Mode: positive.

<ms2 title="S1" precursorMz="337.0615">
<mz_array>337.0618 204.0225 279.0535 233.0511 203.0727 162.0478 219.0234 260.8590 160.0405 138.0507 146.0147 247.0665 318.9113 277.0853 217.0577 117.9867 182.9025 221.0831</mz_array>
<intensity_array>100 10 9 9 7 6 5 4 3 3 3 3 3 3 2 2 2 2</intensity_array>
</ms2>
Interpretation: Composition C10H9N8O6+; not identified further. A better scan would help confirm this. Eluted at 0.3 min.

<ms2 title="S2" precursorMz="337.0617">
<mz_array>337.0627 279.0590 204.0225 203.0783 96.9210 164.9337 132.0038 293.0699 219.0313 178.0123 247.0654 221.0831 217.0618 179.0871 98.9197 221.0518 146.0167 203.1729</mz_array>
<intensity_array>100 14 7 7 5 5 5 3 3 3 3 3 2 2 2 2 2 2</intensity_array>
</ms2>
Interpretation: Tentative composition C10H9N8O6+. A better scan would help confirm this. Eluted at 0.3 min.
Peak formulas, by exact mass: 279.0590 C8H7N8O4+ loss of C2H2O2; 293.0699 C9H9N8O4+ loss of CO2; 337.0627 C10H9N8O6+ (precursor)
Chance of each structure for C5H4N4O3 [2M+H]+: 0.30 Uric acid, O=c1[nH]c(=O)c2[nH]c(O)nc2[nH]1; 0.70 something else

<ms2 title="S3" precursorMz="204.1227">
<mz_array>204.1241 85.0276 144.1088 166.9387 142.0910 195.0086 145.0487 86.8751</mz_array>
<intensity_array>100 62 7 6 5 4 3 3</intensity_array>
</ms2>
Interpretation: Composition C9H18NO4+; not identified further. A better scan would help confirm this. Eluted at 0.3 min.
Peak formulas, by exact mass: 85.0276 C4H5O2+; 145.0487 C6H9O4+ loss of C3H9N; 204.1241 C9H18NO4+ (precursor)
Chance of each structure for C9H18NO4 [M+H]+: 0.30 Acetylcarnitine, CC(=O)OC(CC(=O)O)C[N+](C)(C)C; 0.70 something else

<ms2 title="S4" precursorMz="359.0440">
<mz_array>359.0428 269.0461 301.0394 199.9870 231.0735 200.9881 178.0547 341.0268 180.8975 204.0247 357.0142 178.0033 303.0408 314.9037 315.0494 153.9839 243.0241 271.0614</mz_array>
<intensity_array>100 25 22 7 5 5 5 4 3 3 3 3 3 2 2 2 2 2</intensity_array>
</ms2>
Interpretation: Tentative composition C10H8N8NaO6+. Another ion of the same compound would help confirm this. Eluted at 0.3 min.

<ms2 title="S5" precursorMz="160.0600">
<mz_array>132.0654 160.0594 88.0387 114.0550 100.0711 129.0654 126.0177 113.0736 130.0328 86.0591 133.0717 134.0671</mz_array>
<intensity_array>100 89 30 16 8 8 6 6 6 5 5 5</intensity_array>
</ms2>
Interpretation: Composition C6H10NO4+; not identified further. A better scan would help confirm this. Eluted at 0.4 min.
Peak formulas, by exact mass: 86.0591 C4H8NO+ loss of C2H2O3; 88.0387 C3H6NO2+ loss of C3H4O2; 114.0550 C5H8NO2+ loss of CH2O2; 126.0177 C5H4NO3+ loss of CH6O; 132.0654 C5H10NO3+ loss of CO; 160.0594 C6H10NO4+ (precursor)
Chance of each structure: 0.09 2-(2-oxomorpholin-4-yl)acetic acid, O=C(O)CN1CCOC(=O)C1 as [M+H]+; 0.06 N-(2-hydroxyethyl)iminodiacetic acid, O=C(O)CN(CCO)CC(=O)O as [M+H-H2O]+; 0.85 something else

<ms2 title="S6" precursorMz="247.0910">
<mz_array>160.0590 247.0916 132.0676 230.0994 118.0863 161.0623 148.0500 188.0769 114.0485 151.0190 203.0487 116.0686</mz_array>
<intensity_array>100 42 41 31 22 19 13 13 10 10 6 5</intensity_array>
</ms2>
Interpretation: Tentative composition C9H15N2O6+. Eluted at 0.5 min.
Peak formulas, by exact mass: 116.0686 C5H10NO2+; 118.0863 C5H12NO2+; 160.0590 C6H10NO4+ loss of C3H5NO2; 247.0916 C9H15N2O6+ (precursor)

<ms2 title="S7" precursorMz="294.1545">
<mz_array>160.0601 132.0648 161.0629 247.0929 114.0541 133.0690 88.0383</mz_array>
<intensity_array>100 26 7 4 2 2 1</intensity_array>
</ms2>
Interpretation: Ion C12H24NO7+, likely [M+H]+ of C12H23NO7; structure open. Likely class: Carboxylic acids and derivatives. Eluted at 0.6 min.
Peak formulas, by exact mass: 132.0648 C5H10NO3+; 160.0601 C6H10NO4+

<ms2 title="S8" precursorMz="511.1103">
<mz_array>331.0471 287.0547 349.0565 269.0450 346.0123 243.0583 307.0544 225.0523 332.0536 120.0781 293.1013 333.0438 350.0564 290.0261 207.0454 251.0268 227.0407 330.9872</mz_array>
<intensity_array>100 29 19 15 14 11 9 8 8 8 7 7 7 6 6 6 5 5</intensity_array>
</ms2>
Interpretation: Mass differences fit C6H10O5 to 349.0565, C6H12O6 to 331.0471. Eluted at 0.7 min.

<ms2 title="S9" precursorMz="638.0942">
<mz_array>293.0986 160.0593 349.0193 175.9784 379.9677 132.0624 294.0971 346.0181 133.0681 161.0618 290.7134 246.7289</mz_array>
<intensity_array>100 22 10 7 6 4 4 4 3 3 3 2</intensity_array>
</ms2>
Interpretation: Tentative formulas, best first: C30H24NO13S+ (score 0.09, explains 86%). Eluted at 0.8 min.

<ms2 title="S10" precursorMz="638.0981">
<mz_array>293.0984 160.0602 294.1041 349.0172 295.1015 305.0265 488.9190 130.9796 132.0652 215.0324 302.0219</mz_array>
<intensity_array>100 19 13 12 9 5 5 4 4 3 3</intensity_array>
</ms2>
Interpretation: Tentative formulas, best first: C26H24NO18+ (score 0.47, explains 89%); C30H24NO13S+ (score 0.10, explains 94%). Eluted at 0.8 min.

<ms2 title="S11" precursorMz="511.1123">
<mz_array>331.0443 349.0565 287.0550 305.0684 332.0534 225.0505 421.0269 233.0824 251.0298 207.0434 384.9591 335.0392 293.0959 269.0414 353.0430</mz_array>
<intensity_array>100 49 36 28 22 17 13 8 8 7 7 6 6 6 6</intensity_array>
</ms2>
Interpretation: Mass differences fit C6H10O5 to 349.0565, C6H12O6 to 331.0443. Eluted at 0.8 min.

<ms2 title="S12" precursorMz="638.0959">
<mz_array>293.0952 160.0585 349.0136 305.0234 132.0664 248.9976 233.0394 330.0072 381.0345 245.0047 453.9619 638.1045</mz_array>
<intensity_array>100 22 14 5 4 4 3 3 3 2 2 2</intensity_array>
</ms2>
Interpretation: Tentative formulas, best first: C26H24NO18+ (score 0.21, explains 100%). Eluted at 0.8 min.

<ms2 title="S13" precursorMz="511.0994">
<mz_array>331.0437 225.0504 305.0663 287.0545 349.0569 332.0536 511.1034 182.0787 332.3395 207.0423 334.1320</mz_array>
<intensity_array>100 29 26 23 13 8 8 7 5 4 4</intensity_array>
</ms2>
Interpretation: Tentative formulas, best first: C22H24O12P+ (score 0.10, explains 94%); C27H20NaO9+ (score 0.09, explains 94%). Eluted at 0.9 min.

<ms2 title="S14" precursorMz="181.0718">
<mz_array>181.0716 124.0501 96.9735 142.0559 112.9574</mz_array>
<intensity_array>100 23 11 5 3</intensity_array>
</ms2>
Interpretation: [M+H]+ of C7H8N4O2; a weak lead is Theophylline, Cn1c(=O)c2[nH]cnc2n(C)c1=O or something close to it. Eluted at 1.8 min.
Peak formulas, by exact mass: 124.0501 C5H6N3O+ loss of C2H3NO; 181.0716 C7H9N4O2+ (precursor)
Chance of each structure for C7H8N4O2 [M+H]+: 0.48 Theophylline, Cn1c(=O)c2[nH]cnc2n(C)c1=O; 0.12 Paraxanthine, Cn1c(O)nc2ncn(C)c2c1=O; 0.10 1,9-dimethyl-7H-purine-6,8-dione, Cn1cnc2c([nH]c(=O)n2C)c1=O; 0.30 something else

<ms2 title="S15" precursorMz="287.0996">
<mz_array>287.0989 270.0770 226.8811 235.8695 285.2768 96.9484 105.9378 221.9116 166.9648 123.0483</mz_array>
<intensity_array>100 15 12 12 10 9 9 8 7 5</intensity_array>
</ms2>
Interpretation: Composition C13H16N2NaO4+; not identified further. A better scan would help confirm this. Eluted at 2.2 min.

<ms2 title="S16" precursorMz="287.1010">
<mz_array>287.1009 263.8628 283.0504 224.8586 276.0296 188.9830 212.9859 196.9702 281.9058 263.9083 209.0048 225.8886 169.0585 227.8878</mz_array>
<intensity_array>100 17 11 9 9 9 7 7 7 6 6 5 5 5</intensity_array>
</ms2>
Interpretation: Composition C13H16N2NaO4+; not identified further. A better scan would help confirm this. Eluted at 2.2 min.

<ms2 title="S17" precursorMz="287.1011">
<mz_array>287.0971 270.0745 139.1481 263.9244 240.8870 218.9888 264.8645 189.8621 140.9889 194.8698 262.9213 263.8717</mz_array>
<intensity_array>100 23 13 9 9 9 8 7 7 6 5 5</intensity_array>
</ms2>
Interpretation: Composition C13H16N2NaO4+; not identified further. A better scan would help confirm this. Eluted at 2.2 min.

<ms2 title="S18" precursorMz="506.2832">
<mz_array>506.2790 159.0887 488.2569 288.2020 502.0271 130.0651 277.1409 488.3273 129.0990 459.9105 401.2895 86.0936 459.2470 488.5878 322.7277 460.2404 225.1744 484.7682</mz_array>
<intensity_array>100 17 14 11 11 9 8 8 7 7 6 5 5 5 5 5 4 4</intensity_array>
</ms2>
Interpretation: Mass differences fit C2H6O to 460.2404. Low-mass fragments fit 130.0651 C9H8N+. Eluted at 2.4 min.

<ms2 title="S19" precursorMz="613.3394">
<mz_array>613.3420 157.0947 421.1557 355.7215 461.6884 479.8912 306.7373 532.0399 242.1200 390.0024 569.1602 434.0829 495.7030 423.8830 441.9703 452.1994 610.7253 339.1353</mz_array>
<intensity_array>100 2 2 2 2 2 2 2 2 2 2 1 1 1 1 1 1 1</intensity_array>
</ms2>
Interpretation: Tentative composition C26H54NaO14+. Another ion of the same compound would help confirm this. Eluted at 2.7 min.

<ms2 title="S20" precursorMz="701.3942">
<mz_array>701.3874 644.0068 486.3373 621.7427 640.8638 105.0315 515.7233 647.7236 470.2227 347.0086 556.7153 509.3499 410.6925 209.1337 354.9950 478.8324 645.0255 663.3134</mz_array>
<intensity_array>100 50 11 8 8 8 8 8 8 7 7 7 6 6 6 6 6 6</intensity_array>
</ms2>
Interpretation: Tentative composition C30H62NaO16+. Another ion of the same compound would help confirm this. Eluted at 2.8 min.

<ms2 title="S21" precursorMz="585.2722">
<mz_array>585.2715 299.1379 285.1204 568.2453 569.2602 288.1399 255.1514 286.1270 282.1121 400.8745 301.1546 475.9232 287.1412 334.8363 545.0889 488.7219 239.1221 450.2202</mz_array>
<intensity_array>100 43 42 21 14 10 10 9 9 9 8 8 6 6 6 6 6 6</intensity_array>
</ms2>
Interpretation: Tentative composition C33H37N4O6+. Likely class: Tetrapyrroles and derivatives. Eluted at 2.9 min.
Peak formulas, by exact mass: 239.1221 C8H19N2O6+; 255.1514 C9H23N2O6+; 282.1121 C17H16NO3+; 286.1270 C13H20NO6+; 287.1412 C21H19O+; 299.1379 C17H19N2O3+; 450.2202 C29H28N3O2+; 568.2453 C33H34N3O6+ loss of NH3; 585.2715 C33H37N4O6+ (precursor)

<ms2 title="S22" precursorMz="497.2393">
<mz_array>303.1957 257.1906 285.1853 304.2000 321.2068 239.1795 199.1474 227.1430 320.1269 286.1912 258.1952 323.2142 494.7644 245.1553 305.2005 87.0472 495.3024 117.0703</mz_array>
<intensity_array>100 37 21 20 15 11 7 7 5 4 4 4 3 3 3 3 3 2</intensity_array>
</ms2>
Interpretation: Ion C25H37O10+, likely [M+H]+ of C25H36O10; structure open. Eluted at 3.0 min.
Peak formulas, by exact mass: 199.1474 C15H19+; 227.1430 C16H19O+; 239.1795 C18H23+; 257.1906 C18H25O+; 285.1853 C19H25O2+; 303.1957 C19H27O3+; 321.2068 C19H29O4+
Chance of each structure for C25H36O10 [M+H]+: 0.12 Atractyligenin 2-glucuronide, C=C1C2CCC3C4(C)CC(OC5OC(C(=O)O)C(O)C(O)C5O)CC(C(=O)O)C4CCC3(C2)C1O; 0.88 something else

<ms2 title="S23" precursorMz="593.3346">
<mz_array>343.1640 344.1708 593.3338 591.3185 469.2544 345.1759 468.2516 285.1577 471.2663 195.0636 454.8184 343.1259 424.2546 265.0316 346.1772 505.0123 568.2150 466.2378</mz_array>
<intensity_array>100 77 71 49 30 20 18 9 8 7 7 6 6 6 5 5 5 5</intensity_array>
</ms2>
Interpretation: Tentative composition C33H45N4O6+. Likely class: Tetrapyrroles and derivatives. Eluted at 3.0 min.
Peak formulas, by exact mass: 285.1577 C17H21N2O2+; 343.1259 C18H19N2O5+; 343.1640 C19H23N2O4+; 466.2378 C31H32NO3+; 469.2544 C28H37O6+; 471.2663 C30H35N2O3+; 593.3338 C33H45N4O6+ (precursor)
Chance of each structure for C33H44N4O6 [M+H]+: 0.46 Urobilinogen, CCC1=C(C)C(Cc2[nH]c(Cc3[nH]c(CC4NC(=O)C(C)=C4CC)c(C)c3CCC(=O)O)c(CCC(=O)O)c2C)NC1=O; 0.54 something else

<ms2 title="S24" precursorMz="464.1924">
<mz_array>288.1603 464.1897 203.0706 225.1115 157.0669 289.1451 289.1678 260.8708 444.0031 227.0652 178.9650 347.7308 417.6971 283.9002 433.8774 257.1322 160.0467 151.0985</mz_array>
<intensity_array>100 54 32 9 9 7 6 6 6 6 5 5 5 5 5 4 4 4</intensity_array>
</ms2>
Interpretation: Ion C23H30NO9+, likely [M+H]+ of C23H29NO9; structure open. Likely class: Organooxygen compounds. A better scan would help confirm this. Eluted at 3.1 min.
Peak formulas, by exact mass: 203.0706 C12H11O3+; 225.1115 C12H17O4+; 257.1322 C20H17+; 288.1603 C17H22NO3+; 464.1897 C23H30NO9+ (precursor)
Chance of each structure for C23H29NO9 [M+H]+: 0.18 COc1cc(C=CC=CC(=O)N2CCCCC2)ccc1OC1OC(C(=O)O)C(O)C(O)C1O (in silico); 0.82 something else

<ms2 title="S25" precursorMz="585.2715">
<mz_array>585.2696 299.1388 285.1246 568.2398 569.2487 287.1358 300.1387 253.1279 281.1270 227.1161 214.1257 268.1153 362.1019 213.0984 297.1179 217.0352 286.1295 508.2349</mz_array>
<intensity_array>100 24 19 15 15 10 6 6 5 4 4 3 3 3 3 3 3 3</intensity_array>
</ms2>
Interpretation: Tentative composition C33H37N4O6+. Likely class: Tetrapyrroles and derivatives. Eluted at 3.4 min.
Peak formulas, by exact mass: 213.0984 C8H13N4O3+; 217.0352 C9H5N4O3+; 227.1161 C14H15N2O+; 253.1279 C11H17N4O3+; 268.1153 C13H18NO5+; 281.1270 C17H17N2O2+; 297.1179 C12H17N4O5+; 300.1387 C21H18NO+; 362.1019 C21H16NO5+; 568.2398 C33H34N3O6+ loss of NH3; 585.2696 C33H37N4O6+ (precursor)
Chance of each structure for C33H36N4O6 [M+H]+: 0.09 C=CC1=C(C)C(=O)NC1=Cc1[nH]c(Cc2[nH]c(C=C3NC(=O)C(C)=C3C=C)c(C)c2CCC(=O)O)c(CCC(=O)O)c1C; 0.04 C=Cc1c(O)[nH]c(=Cc2[nH]c(Cc3[nH]c(C=c4[nH]c(O)c(C=C)c4=C)c(C)c3CCC(=O)O)c(CCC(=O)O)c2C)c1=C; 0.04 C=Cc1c(Cc2[nH]c(C=c3[nH]c(O)c(C)c3=CCC(=O)O)c(C)c2C=C)[nH]c(C=c2[nH]c(O)c(C)c2=CCC(=O)O)c1C; 0.83 something else

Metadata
Species: Homo sapiens
Mass spectrometer: maXis
Study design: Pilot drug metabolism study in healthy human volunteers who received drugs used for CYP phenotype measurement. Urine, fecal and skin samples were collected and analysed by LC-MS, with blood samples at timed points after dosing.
Study: DrugMetabolism
